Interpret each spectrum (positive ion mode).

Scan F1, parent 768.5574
- +++ (> 30 %): 184.0734 [C5H15NO4P+]
- ++ (10–30 %): 768.5554 [C43H79NO8P+ precursor]; 104.1073 [C5H14NO+]
- + (≤ 10 %): 766.6214; 185.0762
Assignment: Ion C43H79NO8P+, likely [M+H]+ of C43H78NO8P; structure open. Eluted at 18.9 min.

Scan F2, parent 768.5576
- +++ (> 30 %): 184.0736 [C5H15NO4P+]
- ++ (10–30 %): 768.5533 [C43H79NO8P+ precursor]; 766.6187; 104.1072 [C5H14NO+]
- + (≤ 10 %): 185.0769
Assignment: Best ion formula, uncertain: C43H79NO8P+. Eluted at 18.9 min.

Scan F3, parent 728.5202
- +++ (> 30 %): 184.0719
- ++ (10–30 %): 146.9805; 728.5156 [C38H76NNaO8P+ precursor]
- + (≤ 10 %): 185.0750; 86.0961 [C5H12N+]
Assignment: Best ion formula, uncertain: C38H76NNaO8P+. Eluted at 21.7 min.

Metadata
Species: Aplysina (sponge)
Sample: material: frozen sponge tissue; method: C18 reversed phase, positive ESI, Bruker ImpactII Qq-TOF; extract: dichloromethane-methanol (1:1)
Project: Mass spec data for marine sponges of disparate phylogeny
Tags: Marine sponge, Natural products
